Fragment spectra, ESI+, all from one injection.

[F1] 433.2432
50-100% | 58.065 [C3H8N+] / 160.075 [C10H10NO+] / 214.118 [C9H16N3O3+]
10-50% | 86.096 [C5H12N+] / 115.086 [C5H11N2O+] / 141.066 [C6H9N2O2+] / 143.081 [C6H11N2O2+] / 169.060 [C7H9N2O3+] / 171.149 [C9H19N2O+] / 199.144 [C10H19N2O2+] / 217.097 [C12H13N2O2+] / 224.139 [C11H18N3O2+] / 238.154 [C12H20N3O2+] / 273.075 [C15H13O5+] / 378.050 / 389.193 [C20H27N3O5+•] / 415.171 / 415.229
Result: Tentatively CC(C)CC1NC(=O)C(C)N(C)C(=O)CNC(=O)C(C(O)c2ccccc2)N(C)C1=O or a related isomer (C22H32N4O5, [M+H]+). Likely class: Carboxylic acids and derivatives. (p = 0.64). It comes off at 4.2 min.
Ranked candidates for C22H32N4O5 [M+H]+: CC(C)CC1NC(=O)C(C)N(C)C(=O)CNC(=O)C(C(O)c2ccccc2)N(C)C1=O (64%) | not listed (36%)

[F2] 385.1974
50-100% | 385.197 [C21H30NaO5+ precursor]
10-50% | 245.151 [C14H22NaO2+]
0-10% | 163.036 [C7H8NaO3+] / 227.140 [C14H20NaO+] / 246.154
Result: C21H30NaO5+; most likely C21H30O5 as [M+Na]+. No structure assigned. (p = 0.85). It comes off at 4.2 min.
Ranked candidates for C21H30O5 [M+Na]+: Talarolutin A, CC1CC(=O)C2=C(O1)OC1(C)CCC3C(C)(C)C(O)CC(=O)C3(C)C1C2 (9%) | CC1CC(=O)C2=C(O1)OC1(C)CCC3(O)C(C)(C)CCC(=O)C3(C)C1C2 (6%) | not listed (85%)

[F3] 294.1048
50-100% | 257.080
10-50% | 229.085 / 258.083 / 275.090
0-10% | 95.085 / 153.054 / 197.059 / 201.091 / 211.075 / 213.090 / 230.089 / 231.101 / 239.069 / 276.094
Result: C15H17O6+; most likely C15H16O6 as [M+H]+. No structure assigned. The selected precursor is its M+1 isotope peak. (p = 0.73). It comes off at 4.2 min.

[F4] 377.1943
50-100% | 85.028 [C4H5O2+] / 145.101 [C11H13+] / 201.127 [C14H17O+] / 219.137 [C14H19O2+] / 341.174 [C21H25O4+ (loss of 2 H2O)] / 342.042 / 359.145
10-50% | 95.049 [C6H7O+] / 109.101 [C8H13+] / 123.044 [C7H7O2+] / 159.116 [C12H15+] / 173.132 [C13H17+] / 213.127 [C15H17O+] / 295.168 [C20H23O2+ (loss of CH6O4)] / 323.163 [C21H23O3+ (loss of 3 H2O)] / 359.185 [C21H27O5+ (loss of H2O)] / 360.053 / 377.194 [C21H29O6+ precursor]
Result: C21H29O6+; most likely C21H28O6 as [M+H]+. No structure assigned. (p = 0.88). It comes off at 4.2 min.

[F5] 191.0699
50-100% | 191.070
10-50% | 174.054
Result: Composition C11H11O3+; not identified further. A better scan would help confirm this. It comes off at 4.2 min.

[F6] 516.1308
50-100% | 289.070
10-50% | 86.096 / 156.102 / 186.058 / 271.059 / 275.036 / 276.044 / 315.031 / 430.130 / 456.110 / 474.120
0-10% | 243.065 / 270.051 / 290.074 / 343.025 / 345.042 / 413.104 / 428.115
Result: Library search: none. Candidate ion formulas, none certain: C25H26NO9S+, score 0.76. Assuming C25H26NO9S+: assigned ions: 474.120 C23H24NO8S+, 456.110 C23H22NO7S+, 430.130 C22H24NO6S+, 428.115 C22H22NO6S+, 413.104 C22H21O6S+, 345.042 C17H13O6S+, 343.025 C17H11O6S+, 315.031 C16H11O5S+, 289.070 C15H13O6+, 275.036 C14H11O4S+, 271.059 C15H11O5+, 243.065 C14H11O4+, 186.058 C8H12NO2S+, 156.102 C8H14NO2+, 86.096 C5H12N+. Mass differences fit C2H2O to 474.120, C2H4O2 to 456.110, C3H2O3 to 430.130. It comes off at 4.2 min.

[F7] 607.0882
50-100% | 289.070 [C15H13O6+]
10-50% | 275.035 / 287.055 [C15H11O6+] / 288.062 [C15H12O6+•] / 291.032 [C14H11O5S+] / 303.030 / 319.026 [C15H11O6S+] / 321.042 [C15H13O6S+]
0-10% | 231.065 [C13H11O4+] / 243.064 [C14H11O4+] / 259.062 / 271.059 [C15H11O5+] / 289.016 [C14H9O5S+] / 290.073 / 301.016 [C15H9O5S+] / 320.031 / 534.092
Result: C30H23O12S+; most likely C30H22O12S as [M+H]+. No structure assigned. (p = 0.81). It comes off at 4.2 min.

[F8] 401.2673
50-100% | 81.070 [C6H9+] / 93.070 [C7H9+] / 95.085 [C7H11+] / 107.085 [C8H11+] / 109.101 [C8H13+] / 121.101 / 133.101 [C10H13+] / 243.135 / 383.257 [C25H35O3+ (loss of H2O)] / 401.268 [C25H37O4+ precursor]
10-50% | 105.070 [C8H9+] / 119.085 [C9H11+] / 135.116 [C10H15+] / 145.101 [C11H13+] / 147.116 [C11H15+] / 159.116 [C12H15+] / 161.132 [C12H17+] / 365.246 [C25H33O2+ (loss of 2 H2O)]
Result: Composition C25H37O4+; not identified further. (p = 1.00). It comes off at 4.2 min.

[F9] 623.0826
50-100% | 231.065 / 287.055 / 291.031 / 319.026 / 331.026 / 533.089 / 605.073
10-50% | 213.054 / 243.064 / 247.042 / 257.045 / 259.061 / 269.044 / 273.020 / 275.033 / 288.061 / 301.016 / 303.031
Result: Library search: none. Candidate ion formulas, none certain: C22H27N2O15S2+, score 0.39. Mass differences fit H2O to 605.073. It comes off at 4.2 min.

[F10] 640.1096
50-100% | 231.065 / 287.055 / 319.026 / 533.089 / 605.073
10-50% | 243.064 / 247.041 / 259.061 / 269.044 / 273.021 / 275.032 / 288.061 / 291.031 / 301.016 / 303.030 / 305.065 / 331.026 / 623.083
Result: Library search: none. Candidate ion formulas, none certain: C22H30N3O15S2+, score 0.13. Mass differences fit NH3 to 623.083, H2O + NH3 to 605.073. It comes off at 4.2 min.

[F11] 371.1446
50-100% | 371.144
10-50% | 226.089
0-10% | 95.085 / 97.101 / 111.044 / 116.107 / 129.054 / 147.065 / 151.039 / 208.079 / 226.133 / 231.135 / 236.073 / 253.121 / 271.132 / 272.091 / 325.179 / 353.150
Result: Composition C19H24NaO6+; not identified further. A better scan would help confirm this. It comes off at 4.2 min.

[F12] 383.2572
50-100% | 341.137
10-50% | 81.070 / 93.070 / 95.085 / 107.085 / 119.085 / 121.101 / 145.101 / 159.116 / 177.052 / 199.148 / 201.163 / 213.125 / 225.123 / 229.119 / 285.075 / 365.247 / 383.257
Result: Tentative composition C25H35O3+. A better scan would help confirm this. It comes off at 4.2 min.

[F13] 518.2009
50-100% | 243.065 [C14H11O4+]
10-50% | 198.112 [C10H16NO3+] / 261.075 [C14H13O5+]
0-10% | 217.085 [C13H13O3+] / 244.068 / 303.085 [C16H15O6+]
Result: Tentative composition C26H32NO10+. Another ion of the same compound would help confirm this. (p = 0.51). It comes off at 4.2 min.

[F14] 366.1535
50-100% | 221.117 [C13H17O3+] / 243.065 / 329.210
10-50% | 81.070 [C6H9+] / 95.049 [C6H7O+] / 95.085 [C7H11+] / 109.101 [C8H13+] / 119.085 [C9H11+] / 121.101 / 123.044 [C7H7O2+] / 141.054 [C7H9O3+] / 189.163 [C14H21+] / 203.106 [C13H15O2+] / 231.137 [C15H19O2+] / 249.148 [C15H21O3+] / 311.199 / 347.220 / 348.096
Result: Tentative composition C18H24NO7+. (p = 0.63). It comes off at 4.3 min.

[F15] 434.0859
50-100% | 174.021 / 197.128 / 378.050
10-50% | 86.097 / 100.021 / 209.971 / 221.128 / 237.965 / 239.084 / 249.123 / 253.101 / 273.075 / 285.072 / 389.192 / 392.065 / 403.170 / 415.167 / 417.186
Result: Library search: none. No formula scored well. It comes off at 4.3 min.

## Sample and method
Species: Alternaria
Instrument: Q Exactive
Preparation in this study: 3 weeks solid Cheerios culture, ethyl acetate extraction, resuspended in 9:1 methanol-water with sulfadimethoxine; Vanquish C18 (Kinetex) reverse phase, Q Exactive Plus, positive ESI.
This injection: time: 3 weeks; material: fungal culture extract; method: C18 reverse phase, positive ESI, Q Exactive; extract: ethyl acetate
Dataset: Chemical and Genetic Fungal Diversity
Tags: LCMS, ALTERNARIA
MassIVE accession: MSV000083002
